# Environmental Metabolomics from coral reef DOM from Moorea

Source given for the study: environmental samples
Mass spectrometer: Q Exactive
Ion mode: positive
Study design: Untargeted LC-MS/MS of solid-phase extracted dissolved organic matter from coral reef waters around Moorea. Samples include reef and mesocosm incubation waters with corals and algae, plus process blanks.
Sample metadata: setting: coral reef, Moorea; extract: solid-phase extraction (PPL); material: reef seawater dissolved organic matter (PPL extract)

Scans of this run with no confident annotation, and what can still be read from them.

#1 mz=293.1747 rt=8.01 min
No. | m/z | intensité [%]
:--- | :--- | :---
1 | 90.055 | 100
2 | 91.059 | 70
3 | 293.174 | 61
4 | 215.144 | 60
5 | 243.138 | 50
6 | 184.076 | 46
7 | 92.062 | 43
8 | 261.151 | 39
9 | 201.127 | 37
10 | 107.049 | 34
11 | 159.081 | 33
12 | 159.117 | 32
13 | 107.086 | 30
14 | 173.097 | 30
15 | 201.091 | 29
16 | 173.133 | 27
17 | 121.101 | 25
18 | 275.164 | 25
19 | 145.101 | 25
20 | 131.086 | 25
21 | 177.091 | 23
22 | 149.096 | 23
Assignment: Losses from the precursor: H2O to 275.164. Fragments with one fitting formula: 173.133 C13H17+, 159.117 C12H15+, 149.096 C10H13O+, 145.101 C11H13+, 131.086 C10H11+, 121.101 C9H13+, 107.086 C8H11+, 107.049 C7H7O+, 90.055 C3H8NO2+.

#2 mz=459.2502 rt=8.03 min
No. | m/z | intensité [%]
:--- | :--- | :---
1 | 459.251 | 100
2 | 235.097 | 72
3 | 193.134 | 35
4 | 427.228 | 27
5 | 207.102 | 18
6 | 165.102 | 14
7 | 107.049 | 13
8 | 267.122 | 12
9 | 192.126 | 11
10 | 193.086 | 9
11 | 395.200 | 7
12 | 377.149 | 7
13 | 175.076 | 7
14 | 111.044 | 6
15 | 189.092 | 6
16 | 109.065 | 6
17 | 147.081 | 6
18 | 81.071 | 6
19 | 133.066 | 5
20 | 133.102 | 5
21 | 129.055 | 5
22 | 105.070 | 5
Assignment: Tentative composition C25H35N2O6+. This scan alone may not settle the call. Estimated probability 0.73.
Peak formulas, by exact mass: 81.071 C6H9+; 105.070 C8H9+; 107.049 C7H7O+; 109.065 C7H9O+; 111.044 C6H7O2+; 129.055 C6H9O3+; 133.066 C9H9O+; 133.102 C10H13+; 147.081 C10H11O+; 165.102 C9H13N2O+; 175.076 C11H11O2+; 189.092 C12H13O2+; 192.126 C11H16N2O+•; 193.086 C11H13O3+; 193.134 C11H17N2O+; 207.102 C12H15O3+; 235.097 C13H15O4+; 267.122 C14H19O5+ (loss of C11H16N2O); 459.251 precursor

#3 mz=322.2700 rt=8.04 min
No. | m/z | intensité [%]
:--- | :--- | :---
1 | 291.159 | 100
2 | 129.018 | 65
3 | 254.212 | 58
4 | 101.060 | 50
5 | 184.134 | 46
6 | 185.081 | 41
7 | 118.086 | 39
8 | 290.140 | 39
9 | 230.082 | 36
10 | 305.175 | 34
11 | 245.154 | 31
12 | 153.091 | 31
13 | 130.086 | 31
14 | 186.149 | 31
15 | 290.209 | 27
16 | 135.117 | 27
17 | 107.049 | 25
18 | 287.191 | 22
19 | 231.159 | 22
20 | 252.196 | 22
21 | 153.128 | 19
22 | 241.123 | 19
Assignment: Fragments with one fitting formula: 130.086 C6H12NO2+, 118.086 C5H12NO2+, 107.049 C7H7O+, 101.060 C5H9O2+.
